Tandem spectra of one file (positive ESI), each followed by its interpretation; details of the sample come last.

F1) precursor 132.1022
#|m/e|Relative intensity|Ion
1|86.076|31|
2|86.097|999|C5H12N+ (loss of CH2O2)
3|87.100|47|
4|88.006|120|
5|92.950|53|
6|97.009|63|
7|98.007|63|
8|106.017|111|
9|107.020|69|
10|115.962|138|
11|116.976|80|
12|118.965|34|
13|121.935|36|
14|128.960|43|
15|132.102|254|C6H14NO2+ precursor
Interpretation: [M+H]+ of C6H13NO2; a weak lead is Leucine, CC(C)CC(N)C(=O)O or something close to it. Class: Carboxylic acids and derivatives. RT 7.6 min.
Ranked candidates for C6H13NO2 [M+H]+: Leucine, CC(C)CC(N)C(=O)O: 0.51; Isoleucine, CCC(C)C(N)C(=O)O: 0.07; something else: 0.42

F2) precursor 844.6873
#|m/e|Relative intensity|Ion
1|153.091|60|C9H13O2+
2|228.907|72|
3|264.272|137|
4|265.256|67|
5|265.274|66|
6|282.279|259|C18H36NO+
7|283.281|84|
8|300.289|122|C18H38NO2+
9|647.615|60|C46H79O+
10|664.627|469|C42H82NO4+
11|665.628|164|
12|675.968|94|
13|682.633|999|C42H84NO5+
14|683.645|391|
15|684.649|100|
16|808.006|420|
17|809.015|65|
18|841.667|65|
Interpretation: Likely the lipid HexCer 42:0;O5 (C48H95NO11, [M+H-H2O]+). RT 7.9 min.

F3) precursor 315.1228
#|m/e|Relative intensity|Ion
1|85.050|73|
2|105.033|304|C7H5O+
3|113.076|123|
4|126.099|71|
5|135.925|156|
6|149.061|999|C9H9O2+
7|150.061|150|
8|150.134|75|
9|155.004|89|
10|166.062|64|
11|195.143|98|
12|210.122|71|
13|223.066|75|
14|230.981|67|
15|240.881|62|
16|251.870|60|
17|257.137|75|
18|299.939|96|
Interpretation: [M+H]+ of C18H18O5; best candidate, uncertain: Diethylene glycol dibenzoate, O=C(OCCOCCOC(=O)c1ccccc1)c1ccccc1. RT 7.9 min.
Ranked candidates for C18H18O5 [M+H]+: Diethylene glycol dibenzoate, O=C(OCCOCCOC(=O)c1ccccc1)c1ccccc1: 0.62; something else: 0.38

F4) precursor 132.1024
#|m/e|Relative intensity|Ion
1|86.096|999|C5H12N+ (loss of CH2O2)
2|87.094|22|
3|88.005|132|
4|89.003|71|
5|98.006|71|
6|106.015|57|
7|107.988|46|
8|109.022|55|
9|111.021|51|
10|115.965|95|
11|116.970|100|
12|118.963|32|
13|127.965|45|
14|132.103|315|C6H14NO2+ precursor
Interpretation: [M+H]+ of C6H13NO2; a weak lead is Leucine, CC(C)CC(N)C(=O)O or something close to it. Class: Carboxylic acids and derivatives. RT 7.6 min.
Ranked candidates for C6H13NO2 [M+H]+: Leucine, CC(C)CC(N)C(=O)O: 0.50; Isoleucine, CCC(C)C(N)C(=O)O: 0.07; something else: 0.43

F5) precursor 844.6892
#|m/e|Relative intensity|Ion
1|252.268|72|C17H34N+
2|264.270|199|C18H34N+
3|265.251|129|
4|265.276|78|
5|266.291|70|
6|282.280|634|C18H36NO+
7|283.283|102|
8|300.292|85|C18H38NO2+
9|646.624|106|
10|664.621|344|C42H82NO4+
11|665.633|182|
12|675.982|89|
13|682.639|999|C42H84NO5+
14|683.642|446|
15|684.648|161|
16|808.006|392|
17|840.675|96|
18|841.639|68|
Interpretation: C48H94NO10+; most likely C48H93NO10 as [M+H]+. No structure assigned. Class: Sphingolipids. RT 8.0 min.

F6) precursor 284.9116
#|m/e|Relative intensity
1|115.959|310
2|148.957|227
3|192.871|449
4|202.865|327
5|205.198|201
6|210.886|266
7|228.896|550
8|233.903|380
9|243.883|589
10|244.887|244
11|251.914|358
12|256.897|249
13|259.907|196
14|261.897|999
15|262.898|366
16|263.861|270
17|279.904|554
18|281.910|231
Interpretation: Reads as inorganic or metal-containing ion. This scan alone may not settle the call. RT 7.6 min.

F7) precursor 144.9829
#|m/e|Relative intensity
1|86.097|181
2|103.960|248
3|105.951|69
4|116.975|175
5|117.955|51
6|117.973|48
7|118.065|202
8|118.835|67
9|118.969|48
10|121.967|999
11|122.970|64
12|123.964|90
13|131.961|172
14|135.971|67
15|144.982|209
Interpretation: Reads as inorganic or metal-containing ion. RT 7.8 min.

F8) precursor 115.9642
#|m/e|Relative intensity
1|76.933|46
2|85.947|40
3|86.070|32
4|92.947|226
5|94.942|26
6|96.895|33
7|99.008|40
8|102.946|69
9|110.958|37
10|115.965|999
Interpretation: Reads as inorganic or metal-containing ion. RT 7.6 min.

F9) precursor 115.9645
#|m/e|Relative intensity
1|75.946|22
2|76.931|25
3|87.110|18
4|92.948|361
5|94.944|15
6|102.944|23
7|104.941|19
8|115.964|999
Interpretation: Reads as inorganic or metal-containing ion. RT 7.6 min.

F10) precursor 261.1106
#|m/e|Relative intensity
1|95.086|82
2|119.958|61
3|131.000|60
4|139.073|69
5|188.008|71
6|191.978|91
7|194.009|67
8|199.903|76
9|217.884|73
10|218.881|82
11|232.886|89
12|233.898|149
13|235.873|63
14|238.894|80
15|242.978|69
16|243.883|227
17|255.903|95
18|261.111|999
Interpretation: By mass alone: 95.086 C7H11+. No confident formula. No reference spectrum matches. RT 7.7 min.

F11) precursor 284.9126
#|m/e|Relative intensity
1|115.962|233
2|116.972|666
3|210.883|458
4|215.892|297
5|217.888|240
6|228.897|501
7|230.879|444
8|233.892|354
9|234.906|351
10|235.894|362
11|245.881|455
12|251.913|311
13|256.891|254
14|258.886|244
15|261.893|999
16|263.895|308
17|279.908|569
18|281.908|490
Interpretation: Reads as inorganic or metal-containing ion. This scan alone may not settle the call. RT 8.0 min.

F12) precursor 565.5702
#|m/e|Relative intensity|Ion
1|139.021|53|
2|247.249|55|
3|265.260|107|
4|281.296|98|C18H37N2+
5|282.280|999|C18H36NO+
6|283.283|111|
7|299.252|60|
8|299.309|162|C18H39N2O+
9|309.332|133|
10|310.311|606|C20H40NO+
11|311.319|110|
12|323.155|53|
13|327.344|271|
14|399.086|60|
15|400.087|59|
16|437.111|64|
17|495.154|68|
18|565.565|309|C36H73N2O2+ precursor
Interpretation: Ion formula probably C36H73N2O2+. This scan alone may not settle the call. RT 7.9 min.
Ranked candidates for C36H72N2O2 [M+H]+: N-[2-(hexadecanoylamino)ethyl]octadecanamide, CCCCCCCCCCCCCCCCCC(=O)NCCNC(=O)CCCCCCCCCCCCCCC: 0.17; N-[4-(hexadecanoylamino)butyl]hexadecanamide, CCCCCCCCCCCCCCCC(=O)NCCCCNC(=O)CCCCCCCCCCCCCCC: 0.09; something else: 0.74

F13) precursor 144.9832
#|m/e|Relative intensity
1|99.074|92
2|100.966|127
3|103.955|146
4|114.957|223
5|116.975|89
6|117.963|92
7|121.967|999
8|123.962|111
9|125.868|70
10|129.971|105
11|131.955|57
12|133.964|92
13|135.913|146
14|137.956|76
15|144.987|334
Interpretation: Ion formula probably C2H7ClO3P+. This scan alone may not settle the call. Much of the strong signal is not assigned to this ion. RT 7.7 min.

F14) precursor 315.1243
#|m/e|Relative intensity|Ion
1|83.049|90|C5H7O+
2|85.047|95|
3|105.034|196|C7H5O+
4|105.052|137|
5|112.083|74|
6|113.085|132|
7|118.966|103|
8|145.951|111|
9|148.993|132|
10|149.060|999|C9H9O2+
11|151.948|77|
12|251.863|95|
13|253.054|164|
14|270.019|98|
15|294.871|135|
16|295.237|90|
17|313.149|79|
18|313.322|114|
Interpretation: C18H19O5+; most likely C18H18O5 as [M+H]+. No structure assigned. RT 7.8 min.
Ranked candidates for C18H18O5 [M+H]+: Diethylene glycol dibenzoate, O=C(OCCOCCOC(=O)c1ccccc1)c1ccccc1: 0.39; something else: 0.61

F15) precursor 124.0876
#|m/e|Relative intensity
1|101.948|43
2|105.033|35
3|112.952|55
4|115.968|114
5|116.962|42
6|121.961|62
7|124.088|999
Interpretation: Ion formula probably C6H10N3+. This scan alone may not settle the call. RT 7.8 min.

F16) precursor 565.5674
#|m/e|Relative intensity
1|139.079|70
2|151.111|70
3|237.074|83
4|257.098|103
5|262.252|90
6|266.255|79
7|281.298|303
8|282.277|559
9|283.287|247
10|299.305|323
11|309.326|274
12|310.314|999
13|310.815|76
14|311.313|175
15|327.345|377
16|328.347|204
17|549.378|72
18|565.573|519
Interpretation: Ion formula probably C36H73N2O2+. This scan alone may not settle the call. RT 8.0 min.

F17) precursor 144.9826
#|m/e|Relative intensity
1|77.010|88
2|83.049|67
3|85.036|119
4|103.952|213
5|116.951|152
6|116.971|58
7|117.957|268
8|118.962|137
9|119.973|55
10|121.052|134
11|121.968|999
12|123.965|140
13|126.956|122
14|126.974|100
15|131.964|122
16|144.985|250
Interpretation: Reads as inorganic or metal-containing ion. RT 7.8 min.

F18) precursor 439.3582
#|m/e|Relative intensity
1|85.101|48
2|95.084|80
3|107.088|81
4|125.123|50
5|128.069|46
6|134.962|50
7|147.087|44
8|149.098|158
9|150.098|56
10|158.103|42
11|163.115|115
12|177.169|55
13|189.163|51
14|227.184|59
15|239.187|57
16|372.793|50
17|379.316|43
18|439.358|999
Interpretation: Ion formula probably C30H47O2+. RT 8.0 min.

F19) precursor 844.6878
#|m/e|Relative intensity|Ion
1|245.936|133|
2|264.275|166|
3|265.254|96|C18H33O+
4|282.282|249|C18H36NO+
5|284.828|99|
6|300.287|240|
7|355.224|84|
8|424.370|80|
9|563.961|100|
10|646.619|172|C42H80NO3+
11|664.620|408|
12|665.633|120|
13|682.633|999|C42H84NO5+
14|683.634|410|
15|684.656|79|C42H86NO5+
16|808.003|294|
17|809.023|76|
18|841.663|105|
Interpretation: C48H94NO10+; most likely C48H93NO10 as [M+H]+. No structure assigned. Class: Sphingolipids. RT 7.9 min.

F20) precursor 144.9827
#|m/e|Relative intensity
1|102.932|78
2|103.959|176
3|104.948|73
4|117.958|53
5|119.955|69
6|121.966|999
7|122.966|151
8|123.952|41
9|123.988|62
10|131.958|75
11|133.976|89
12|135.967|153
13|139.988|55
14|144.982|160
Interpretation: Reads as inorganic or metal-containing ion. RT 7.8 min.

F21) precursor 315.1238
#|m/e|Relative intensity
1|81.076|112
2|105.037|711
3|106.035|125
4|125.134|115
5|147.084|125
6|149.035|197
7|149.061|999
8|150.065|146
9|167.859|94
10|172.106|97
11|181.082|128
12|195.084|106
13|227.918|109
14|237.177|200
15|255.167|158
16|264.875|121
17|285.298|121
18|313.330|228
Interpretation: [M+H]+ of C18H18O5, probably Diethylene glycol dibenzoate, O=C(OCCOCCOC(=O)c1ccccc1)c1ccccc1. Much of the strong signal is not assigned to this ion. RT 7.9 min.

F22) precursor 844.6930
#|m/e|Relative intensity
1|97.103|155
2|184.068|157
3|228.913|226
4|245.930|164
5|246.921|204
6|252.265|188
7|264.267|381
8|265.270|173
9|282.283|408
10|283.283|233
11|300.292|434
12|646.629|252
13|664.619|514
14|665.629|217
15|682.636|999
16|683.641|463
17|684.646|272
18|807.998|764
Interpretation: Likely the lipid HexCer 42:1;O4 (C48H93NO10, [M+H]+). RT 7.9 min.

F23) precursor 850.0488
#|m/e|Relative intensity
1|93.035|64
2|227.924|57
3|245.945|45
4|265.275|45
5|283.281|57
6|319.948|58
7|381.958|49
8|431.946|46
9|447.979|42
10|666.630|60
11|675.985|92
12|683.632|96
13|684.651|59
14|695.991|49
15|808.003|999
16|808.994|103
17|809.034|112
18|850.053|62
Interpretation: Mass differences fit C3H6 to 808.003. By mass alone: 93.035 C6H5O+. No confident formula. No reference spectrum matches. RT 7.8 min.

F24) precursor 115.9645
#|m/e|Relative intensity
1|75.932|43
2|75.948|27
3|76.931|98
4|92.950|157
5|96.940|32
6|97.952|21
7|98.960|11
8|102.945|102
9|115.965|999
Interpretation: Reads as inorganic or metal-containing ion. RT 7.6 min.

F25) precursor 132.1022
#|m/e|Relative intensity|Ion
1|86.097|999|C5H12N+ (loss of CH2O2)
2|96.015|29|
3|97.016|51|
4|97.999|27|
5|102.946|52|
6|106.016|44|
7|107.016|51|
8|109.017|20|
9|110.018|25|
10|115.963|161|
11|117.967|24|
12|118.029|27|
13|118.969|34|
14|132.102|234|C6H14NO2+ precursor
Interpretation: [M+H]+ of C6H13NO2; a weak lead is Leucine, CC(C)CC(N)C(=O)O or something close to it. Class: Carboxylic acids and derivatives. RT 7.7 min.
Ranked candidates for C6H13NO2 [M+H]+: Leucine, CC(C)CC(N)C(=O)O: 0.51; Isoleucine, CCC(C)C(N)C(=O)O: 0.07; something else: 0.42

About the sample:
Species: Homo sapiens
Acquired on: maXis
Preparation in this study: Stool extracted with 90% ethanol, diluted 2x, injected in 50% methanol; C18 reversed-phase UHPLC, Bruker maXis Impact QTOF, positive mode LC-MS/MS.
Sample: extract: 90% ethanol; treatment: antibiotic use: Never; material: stool; clinical group: rotavirus vaccine responder; cesarean delivery: No
Project: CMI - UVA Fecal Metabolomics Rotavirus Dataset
Keywords: CMI, GNPS, Fecal, Metabolomics
